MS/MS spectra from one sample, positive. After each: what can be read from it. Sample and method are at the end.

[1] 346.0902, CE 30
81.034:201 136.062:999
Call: [M+H]+ of C11H16N5O6P; a weak lead is COP(=O)(O)OC1CC(n2cnc3c(N)ncnc32)OC1CO or something close to it. Eluted at 305 s.
Peaks:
  81.034 = C5H5O+
  136.062 = C5H6N5+
Possible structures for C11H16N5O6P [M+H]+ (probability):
  COP(=O)(O)OC1CC(n2cnc3c(N)ncnc32)OC1CO 41%
  COP(=O)(O)OCC1OC(n2cnc3c(N)ncnc32)CC1O 6%
  something else 53%

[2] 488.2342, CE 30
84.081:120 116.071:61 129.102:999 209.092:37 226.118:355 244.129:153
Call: Likely Ac-SDKP, CC(=O)NC(CO)C(=O)NC(CC(=O)O)C(=O)NC(CCCCN)C(=O)N1CCCC1C(=O)O or a close isomer (C20H33N5O9, [M+H]+). Class: Polypeptides. Eluted at 305 s.
Peaks:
  84.081 = C5H10N+
  116.071 = C5H10NO2+
  129.102 = C6H13N2O+
  226.118 = C10H16N3O3+
  244.129 = C10H18N3O4+
Possible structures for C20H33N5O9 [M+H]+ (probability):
  Ac-SDKP, CC(=O)NC(CO)C(=O)NC(CC(=O)O)C(=O)NC(CCCCN)C(=O)N1CCCC1C(=O)O 71%
  something else 29%

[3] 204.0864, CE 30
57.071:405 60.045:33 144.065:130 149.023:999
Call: Tentative composition C8H14NO5+. This ion alone may not settle the call. Much of the strong signal is not assigned to this ion. Eluted at 328 s.

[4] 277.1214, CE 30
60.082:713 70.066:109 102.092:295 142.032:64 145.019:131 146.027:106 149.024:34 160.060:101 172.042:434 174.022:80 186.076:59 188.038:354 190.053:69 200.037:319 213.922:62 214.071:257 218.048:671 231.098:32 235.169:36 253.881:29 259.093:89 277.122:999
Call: Losses from the precursor: C3H9N to 218.048. Low-mass fragments fit 102.092 C5H12NO+, 70.066 C4H8N+. Commonly read as 70.066 (proline immonium), though other structures fit. No formula scored well. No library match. Eluted at 330 s.

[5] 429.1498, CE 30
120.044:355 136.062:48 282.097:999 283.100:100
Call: No formula scored well. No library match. Eluted at 309 s.

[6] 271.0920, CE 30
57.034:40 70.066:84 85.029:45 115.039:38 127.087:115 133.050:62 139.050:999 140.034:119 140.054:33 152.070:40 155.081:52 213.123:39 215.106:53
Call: C11H15N2O6+; most likely C11H14N2O6 as [M+H]+. No structure assigned. Eluted at 322 s.
Peaks:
  70.066 = C4H8N+
  85.029 = C4H5O2+
  127.087 = C6H11N2O+
  133.050 = C5H9O4+
  139.050 = C6H7N2O2+
  140.034 = C6H6NO3+
  152.070 = C8H10NO2+
  155.081 = C7H11N2O2+
Possible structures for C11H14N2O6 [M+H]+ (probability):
  1 Beta-ribofuranosylpyridin-4-one 3-carboxamide, NC(=O)c1cn(C2OC(CO)C(O)C2O)ccc1=O 13%
  something else 87%

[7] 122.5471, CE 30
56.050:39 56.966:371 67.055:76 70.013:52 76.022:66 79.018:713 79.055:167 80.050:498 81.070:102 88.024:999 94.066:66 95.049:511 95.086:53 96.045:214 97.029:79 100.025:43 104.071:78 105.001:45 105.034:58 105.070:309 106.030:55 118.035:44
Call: No formula scored well. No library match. The spectrum may be mixed. Eluted at 330 s.

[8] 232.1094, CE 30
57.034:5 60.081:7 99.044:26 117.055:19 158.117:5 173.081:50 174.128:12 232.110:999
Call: Low-mass fragments fit 99.044 C5H7O2+, 60.081 C3H10N+. No formula scored well. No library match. Eluted at 322 s.

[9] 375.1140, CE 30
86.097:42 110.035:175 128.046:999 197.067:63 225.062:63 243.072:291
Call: Likely Nc1c(C(=O)NC(CC(=O)O)C(=O)O)ncn1C1OC(CO)C(O)C1O (C13H18N4O9, [M+H]+). Class: Purine nucleosides. Eluted at 315 s.
Peaks:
  86.097 = C5H12N+
  110.035 = C4H4N3O+
  128.046 = C4H6N3O2+
  225.062 = C8H9N4O4+
  243.072 = C8H11N4O5+ (*n1cnc(C(=O)NC(CC(=O)O)C(=O)O)c1N)
Possible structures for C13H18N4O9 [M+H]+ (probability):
  Nc1c(C(=O)NC(CC(=O)O)C(=O)O)ncn1C1OC(CO)C(O)C1O 73%
  something else 27%

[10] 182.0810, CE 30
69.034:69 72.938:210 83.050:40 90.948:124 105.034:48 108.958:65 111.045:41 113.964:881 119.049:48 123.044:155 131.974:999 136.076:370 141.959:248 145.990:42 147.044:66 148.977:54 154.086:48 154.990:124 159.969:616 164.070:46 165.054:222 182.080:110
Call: Losses from the precursor: NH3 to 165.054, CH2O2 to 136.076. Low-mass fragments fit 136.076 C8H10NO+, 123.044 C7H7O2+, 69.034 C4H5O+. Commonly read as 136.076 (tyrosine immonium), though other structures fit. No formula scored well. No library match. Eluted at 314 s.

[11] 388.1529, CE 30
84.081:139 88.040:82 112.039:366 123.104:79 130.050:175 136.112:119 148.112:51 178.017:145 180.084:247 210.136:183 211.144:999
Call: Formula candidates: C16H26N3O6S+ (92% of fragment height). Top candidate: [M+H]+ of C16H25N3O6S. Assuming C16H26N3O6S+: fragment formulas: 211.144 C11H19N2O2+, 180.084 C10H14NS+, 178.017 C5H8NO4S+, 148.112 C10H14N+, 136.112 C9H14N+, 130.050 C5H8NO3+, 112.039 C5H6NO2+, 88.040 C3H6NO2+, 84.081 C5H10N+. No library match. Eluted at 318 s.

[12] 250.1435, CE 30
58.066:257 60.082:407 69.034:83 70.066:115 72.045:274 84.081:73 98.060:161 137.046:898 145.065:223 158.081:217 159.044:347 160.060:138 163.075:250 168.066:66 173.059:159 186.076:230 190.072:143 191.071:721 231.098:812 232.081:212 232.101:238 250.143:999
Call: Losses from the precursor: C3H9N to 191.071. Low-mass fragments fit 168.066 C8H10NO3+, 158.081 C7H12NO3+, 98.060 C5H8NO+, 84.081 C5H10N+, 72.045 C3H6NO+, 70.066 C4H8N+, 69.034 C4H5O+. No formula scored well. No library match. Eluted at 323 s.

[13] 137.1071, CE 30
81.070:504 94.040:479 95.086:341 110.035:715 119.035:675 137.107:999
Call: Tentative composition C8H13N2+. The spectrum may be mixed. Eluted at 304 s.

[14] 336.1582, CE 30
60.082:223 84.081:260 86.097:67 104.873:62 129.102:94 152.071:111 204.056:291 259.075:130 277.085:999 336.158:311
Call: Losses from the precursor: C3H9N to 277.085. Formula candidates: C13H26N3O5S+ (82% of fragment height). Top candidate: [M+H]+ of C13H25N3O5S. Assuming C13H26N3O5S+: fragments: 277.085 C10H17N2O5S+, 259.075 C10H15N2O4S+, 152.071 C8H10NO2+, 129.102 C6H13N2O+, 86.097 C5H12N+, 84.081 C5H10N+, 60.082 C3H10N+. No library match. Eluted at 315 s.

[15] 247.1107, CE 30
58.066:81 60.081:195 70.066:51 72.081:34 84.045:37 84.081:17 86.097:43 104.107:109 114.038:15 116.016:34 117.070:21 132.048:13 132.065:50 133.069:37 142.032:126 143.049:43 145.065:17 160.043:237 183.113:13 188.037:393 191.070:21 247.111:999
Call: Tentative composition C10H19N2O3S+. Eluted at 326 s.
Peaks:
  58.066 = C3H8N+
  60.081 = C3H10N+
  70.066 = C4H8N+
  72.081 = C4H10N+
  84.045 = C4H6NO+
  84.081 = C5H10N+
  86.097 = C5H12N+
  104.107 = C5H14NO+
  116.016 = C4H6NOS+
  117.070 = C9H9+
  132.065 = C5H10NO3+
  133.069 = C6H13OS+
  142.032 = C6H8NOS+
  145.065 = C10H9O+
  160.043 = C6H10NO2S+ (C4H9NO lost)
  188.037 = C7H10NO3S+ (C3H9N lost)
  247.111 = C10H19N2O3S+ precursor
Possible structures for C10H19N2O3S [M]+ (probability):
  C[N+](C)(C)CCOC(=O)C1CSCC(=O)N1 (in silico) 11%
  C[N+](C)(C)CCOC(=O)NC1CCSC1=O (in silico) 3%
  something else 86%

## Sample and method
Species: Mus musculus
Instrument: Thermo Q Exactive Orbitrap
Study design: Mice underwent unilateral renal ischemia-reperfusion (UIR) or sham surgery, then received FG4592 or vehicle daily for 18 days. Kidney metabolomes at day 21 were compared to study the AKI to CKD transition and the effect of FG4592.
Treatment: unilateral ischemia-reperfusion (UIR)
Method: positive mode
Material: kidney
Strain: C57BL/6
Time: day 21 after surgery
Title: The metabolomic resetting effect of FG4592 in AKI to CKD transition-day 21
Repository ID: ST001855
